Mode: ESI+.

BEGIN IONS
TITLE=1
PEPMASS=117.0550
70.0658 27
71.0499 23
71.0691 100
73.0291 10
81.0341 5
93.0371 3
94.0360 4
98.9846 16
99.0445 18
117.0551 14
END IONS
Mass differences fit H2O to 99.0445, CH2O2 to 71.0499. By mass alone: 99.0445 C5H7O2+, 73.0291 C3H5O2+, 71.0499 C4H7O+. Formula: undetermined. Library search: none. tR 381 s.

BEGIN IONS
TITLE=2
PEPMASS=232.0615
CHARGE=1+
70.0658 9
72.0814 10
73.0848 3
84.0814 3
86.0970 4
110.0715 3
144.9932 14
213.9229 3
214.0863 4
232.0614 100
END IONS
[M+Na]+ of C7H15NO4S; best candidate, uncertain: 3[N-Morpholino]propane sulfonic acid, O=S(=O)(O)CCCN1CCOCC1. The call may need more than this one scan. Confidence 0.66. tR 384 s.
Candidates for C7H15NO4S [M+Na]+, with the chance of each: 3[N-Morpholino]propane sulfonic acid, O=S(=O)(O)CCCN1CCOCC1: 0.66; something else: 0.34

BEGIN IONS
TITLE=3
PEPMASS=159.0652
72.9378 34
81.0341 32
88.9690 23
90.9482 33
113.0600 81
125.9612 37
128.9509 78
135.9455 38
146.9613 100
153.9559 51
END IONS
Reads as inorganic or metal-containing ion. Confidence 0.80. tR 385 s.

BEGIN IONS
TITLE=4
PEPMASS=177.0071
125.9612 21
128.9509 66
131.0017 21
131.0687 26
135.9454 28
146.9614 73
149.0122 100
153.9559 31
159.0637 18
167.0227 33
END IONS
Reads as inorganic or metal-containing ion. Confidence 0.80. tR 387 s.

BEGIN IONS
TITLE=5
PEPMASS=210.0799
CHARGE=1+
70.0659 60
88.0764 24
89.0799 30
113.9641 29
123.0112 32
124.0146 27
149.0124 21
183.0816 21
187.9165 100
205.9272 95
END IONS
Ion formula probably C7H16NO4S+. The call may need more than this one scan. Some main peaks are unassigned, so the spectrum may be mixed. tR 391 s.

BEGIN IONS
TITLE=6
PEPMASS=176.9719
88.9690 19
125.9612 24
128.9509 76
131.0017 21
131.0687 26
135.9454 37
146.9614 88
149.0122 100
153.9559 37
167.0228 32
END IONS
Reads as inorganic or metal-containing ion. Confidence 0.80. tR 395 s.

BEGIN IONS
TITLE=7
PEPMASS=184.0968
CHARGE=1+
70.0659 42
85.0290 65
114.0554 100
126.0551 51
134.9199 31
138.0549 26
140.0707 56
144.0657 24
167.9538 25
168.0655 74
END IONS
Mass differences fit C2H6O to 138.0549. Peaks explained: 168.0655 C8H10NO3+, 140.0707 C7H10NO2+, 126.0551 C6H8NO2+, 114.0554 C5H8NO2+, 85.0290 C4H5O2+, 70.0659 C4H8N+. Ion formula probably C9H14NO3+. Confidence 0.77. tR 395 s.

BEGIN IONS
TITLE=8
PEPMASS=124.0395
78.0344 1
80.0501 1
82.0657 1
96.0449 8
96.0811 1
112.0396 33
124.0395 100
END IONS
Mass differences fit CO to 96.0449. Likely formula C6H5NO2 ([M+H]+, ion C6H6NO2+). Confidence 0.77. tR 397 s.

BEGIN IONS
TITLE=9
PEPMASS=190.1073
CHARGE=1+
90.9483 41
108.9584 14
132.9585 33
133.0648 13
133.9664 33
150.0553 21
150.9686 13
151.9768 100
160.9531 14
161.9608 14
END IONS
Ion formula probably C8H16NO4+. Some main peaks are unassigned, so the spectrum may be mixed. tR 398 s.

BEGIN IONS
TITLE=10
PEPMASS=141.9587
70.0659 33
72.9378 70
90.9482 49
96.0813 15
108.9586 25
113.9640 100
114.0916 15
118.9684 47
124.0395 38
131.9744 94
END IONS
Reads as inorganic or metal-containing ion. Confidence 0.80. tR 399 s.

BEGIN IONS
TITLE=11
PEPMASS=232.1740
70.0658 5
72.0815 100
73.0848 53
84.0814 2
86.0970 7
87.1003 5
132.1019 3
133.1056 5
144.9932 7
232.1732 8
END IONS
By mass alone: 86.0970 C5H12N+, 72.0815 C4H10N+, 70.0658 C4H8N+. Formula: undetermined. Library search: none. tR 399 s.

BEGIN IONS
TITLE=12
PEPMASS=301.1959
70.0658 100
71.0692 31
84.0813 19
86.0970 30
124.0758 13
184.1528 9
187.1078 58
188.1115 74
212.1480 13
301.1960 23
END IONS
Tentatively Ala-Pro-Ile, CCC(C)C(NC(=O)C1CCCN1C(=O)C(C)N)C(=O)O or a related isomer (C14H25N3O4, [M+H]+). What was isolated is the M+1 isotope of that ion. Confidence 0.50. tR 400 s.

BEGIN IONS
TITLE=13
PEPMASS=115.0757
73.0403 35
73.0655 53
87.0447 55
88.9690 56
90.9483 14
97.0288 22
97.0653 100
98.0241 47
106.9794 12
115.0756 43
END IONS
Mass differences fit H2O to 97.0653, C2H4 to 87.0447, C2H2O to 73.0655. By mass alone: 97.0653 C6H9O+, 87.0447 C4H7O2+, 73.0655 C4H9O+, 73.0403 C2H5N2O+. Formula: undetermined. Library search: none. tR 404 s.

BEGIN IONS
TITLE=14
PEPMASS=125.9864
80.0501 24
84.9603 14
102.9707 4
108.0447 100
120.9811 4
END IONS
Formula: undetermined. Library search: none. tR 405 s.

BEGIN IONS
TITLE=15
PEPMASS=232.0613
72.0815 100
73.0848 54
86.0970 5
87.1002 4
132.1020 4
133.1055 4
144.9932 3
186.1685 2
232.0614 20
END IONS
Formula: undetermined. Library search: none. tR 409 s.

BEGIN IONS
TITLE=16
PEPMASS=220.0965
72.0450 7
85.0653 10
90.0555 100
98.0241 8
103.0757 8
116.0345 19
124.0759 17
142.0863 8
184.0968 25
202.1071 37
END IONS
Peaks explained: 116.0345 C4H6NO3+, 90.0555 C3H8NO2+. Ion formula probably C12H14NO3+. Confidence 0.71. tR 411 s.

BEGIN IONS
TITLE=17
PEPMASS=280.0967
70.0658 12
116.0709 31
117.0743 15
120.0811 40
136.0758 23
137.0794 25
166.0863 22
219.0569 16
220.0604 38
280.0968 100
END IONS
By mass alone: 116.0709 C5H10NO2+, 70.0658 C4H8N+. Commonly read as 70.0658 (proline immonium), though other structures fit. Formula: undetermined. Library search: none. tR 411 s.

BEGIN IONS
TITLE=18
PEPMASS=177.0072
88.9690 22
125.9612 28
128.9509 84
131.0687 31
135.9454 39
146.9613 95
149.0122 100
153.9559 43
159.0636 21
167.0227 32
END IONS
Reads as inorganic or metal-containing ion. Confidence 0.80. tR 412 s.

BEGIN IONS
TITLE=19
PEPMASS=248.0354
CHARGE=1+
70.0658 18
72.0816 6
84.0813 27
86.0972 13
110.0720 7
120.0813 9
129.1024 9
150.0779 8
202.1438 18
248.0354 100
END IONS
By mass alone: 84.0813 C5H10N+, 70.0658 C4H8N+. Commonly read as 84.0813 (lysine or pipecolate immonium), 70.0658 (proline immonium), though other structures fit. Formula: undetermined. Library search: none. tR 412 s.

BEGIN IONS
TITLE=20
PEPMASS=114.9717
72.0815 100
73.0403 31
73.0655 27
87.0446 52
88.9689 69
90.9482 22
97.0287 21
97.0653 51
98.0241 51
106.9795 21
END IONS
Formula: undetermined. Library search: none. tR 413 s.

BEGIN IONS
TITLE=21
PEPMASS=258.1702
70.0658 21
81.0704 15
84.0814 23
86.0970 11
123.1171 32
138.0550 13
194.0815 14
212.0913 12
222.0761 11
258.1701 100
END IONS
Peaks explained: 123.1171 C9H15+, 84.0814 C5H10N+. Likely formula C13H23NO4 ([M+H]+, ion C13H24NO4+). Confidence 0.71. tR 413 s.

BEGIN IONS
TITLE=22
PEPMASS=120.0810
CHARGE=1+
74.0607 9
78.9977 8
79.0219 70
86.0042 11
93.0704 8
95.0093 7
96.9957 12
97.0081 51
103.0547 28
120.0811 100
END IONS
Mass differences fit NH3 to 103.0547, HCN to 93.0704. Ion formula C8H10N+; adduct and structure open. Possibly formed in the source. tR 413 s.

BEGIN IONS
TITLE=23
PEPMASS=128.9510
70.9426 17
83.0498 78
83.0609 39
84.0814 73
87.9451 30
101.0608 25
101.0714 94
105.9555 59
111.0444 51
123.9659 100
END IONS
Formula: undetermined. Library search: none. tR 415 s.

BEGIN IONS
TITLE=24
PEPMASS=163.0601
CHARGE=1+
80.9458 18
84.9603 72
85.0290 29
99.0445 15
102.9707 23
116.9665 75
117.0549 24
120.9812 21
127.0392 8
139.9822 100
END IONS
Mass differences fit CH2O2 to 117.0549, CH2O2 + H2O to 99.0445. Main product ions: 117.0549 C5H9O3+, 85.0290 C4H5O2+. Ion formula probably C6H11O5+. Some main peaks are unassigned, so the spectrum may be mixed. tR 415 s.

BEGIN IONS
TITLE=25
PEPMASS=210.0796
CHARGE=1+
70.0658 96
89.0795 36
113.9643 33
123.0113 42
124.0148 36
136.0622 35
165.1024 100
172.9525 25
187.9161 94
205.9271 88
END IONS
Ion formula probably C7H16NO4S+. The call may need more than this one scan. Some main peaks are unassigned, so the spectrum may be mixed. tR 416 s.

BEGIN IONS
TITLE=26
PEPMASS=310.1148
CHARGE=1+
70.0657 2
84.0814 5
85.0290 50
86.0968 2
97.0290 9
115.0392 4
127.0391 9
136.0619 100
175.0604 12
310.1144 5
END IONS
Assigned ions: 175.0604 C7H11O5+, 136.0619 C5H6N5+, 97.0290 C5H5O2+, 85.0290 C4H5O2+. Tentatively CC(=O)OC1C(CO)OC(n2cnc3c(N)ncnc32)C1O or a related isomer (C12H15N5O5, [M+H]+). Likely class: Purine nucleosides. Confidence 0.51. tR 420 s.
Candidates for C12H15N5O5 [M+H]+, with the chance of each: CC(=O)OC1C(O)C(CO)OC1n1cnc2c(N)ncnc21: 0.24; CC(=O)OC1C(CO)OC(n2cnc3c(N)ncnc32)C1O: 0.16; something else: 0.60

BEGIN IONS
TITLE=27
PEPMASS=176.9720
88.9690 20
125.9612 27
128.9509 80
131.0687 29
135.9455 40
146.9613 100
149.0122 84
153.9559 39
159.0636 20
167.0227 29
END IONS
Reads as inorganic or metal-containing ion. Confidence 0.80. tR 421 s.

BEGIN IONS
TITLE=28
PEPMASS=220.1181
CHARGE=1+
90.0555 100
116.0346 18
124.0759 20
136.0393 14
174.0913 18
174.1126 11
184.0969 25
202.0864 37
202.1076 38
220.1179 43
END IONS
Mass differences fit H2O to 202.1076, 2 H2O to 184.0969, CH2O2 to 174.1126. [M+H]+ of C9H17NO5, probably pantothenic acid, CC(C)(CO)C(O)C(=O)NCCC(=O)O. Confidence 0.78. tR 422 s.
Candidates for C9H17NO5 [M+H]+, with the chance of each: pantothenic acid, CC(C)(CO)C(O)C(=O)NCCC(=O)O: 0.78; CC(C)(CO)C(O)C(=O)OCCC(N)=O: 0.05; something else: 0.17

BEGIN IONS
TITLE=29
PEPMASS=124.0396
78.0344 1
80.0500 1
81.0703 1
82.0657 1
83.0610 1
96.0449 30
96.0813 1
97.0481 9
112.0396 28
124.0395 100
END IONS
Mass differences fit CO to 96.0449. Likely formula C6H5NO2 ([M+H]+, ion C6H6NO2+). Confidence 0.77. tR 422 s.

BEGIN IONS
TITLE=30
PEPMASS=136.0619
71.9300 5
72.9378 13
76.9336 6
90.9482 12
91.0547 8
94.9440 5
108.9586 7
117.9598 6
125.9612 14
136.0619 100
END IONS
Ion formula probably C5H6N5+. tR 423 s.

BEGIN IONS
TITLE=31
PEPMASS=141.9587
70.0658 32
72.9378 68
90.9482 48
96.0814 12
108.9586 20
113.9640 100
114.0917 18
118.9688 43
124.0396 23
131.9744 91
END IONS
Reads as inorganic or metal-containing ion. Confidence 0.80. tR 425 s.

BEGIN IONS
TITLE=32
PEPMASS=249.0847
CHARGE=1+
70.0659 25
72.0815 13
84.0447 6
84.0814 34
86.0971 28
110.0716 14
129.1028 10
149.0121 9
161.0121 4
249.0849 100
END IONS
Tentatively Cyclo(Pro-Glu), O=C(O)CCC1NC(=O)C2CCCN2C1=O or a related isomer (C10H14N2O4, [M+Na]+). This ion alone may not settle the call. Confidence 0.58. tR 426 s.

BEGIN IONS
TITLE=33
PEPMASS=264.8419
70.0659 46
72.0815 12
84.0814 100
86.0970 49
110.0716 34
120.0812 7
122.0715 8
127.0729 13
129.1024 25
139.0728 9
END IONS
Formula: undetermined. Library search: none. tR 433 s.

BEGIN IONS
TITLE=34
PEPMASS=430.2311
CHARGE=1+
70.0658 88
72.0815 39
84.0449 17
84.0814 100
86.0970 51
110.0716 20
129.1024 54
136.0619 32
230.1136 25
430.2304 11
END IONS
By mass alone: 136.0619 C5H6N5+, 129.1024 C6H13N2O+, 110.0716 C5H8N3+, 86.0970 C5H12N+, 84.0814 C5H10N+, 84.0449 C4H6NO+, 72.0815 C4H10N+, 70.0658 C4H8N+. Commonly read as 136.0619 (protonated adenine), 110.0716 (histidine immonium), 86.0970 (leucine or isoleucine immonium), though other structures fit. Formula: undetermined. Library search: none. tR 434 s.

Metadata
Study design: Streptomyces clavuligerus wild type and strains overexpressing frr, rpsL or rpsL variants (K88E, L90K, R94G) were grown on solid media and extracted with methanol or ethyl acetate. Untargeted LC-MS/MS and molecular networking were used to find specialized metabolites, including ones from silent gene clusters.
Sample metadata: run type: blank
Dataset: Streptomyces clavuligerus Lab
MassIVE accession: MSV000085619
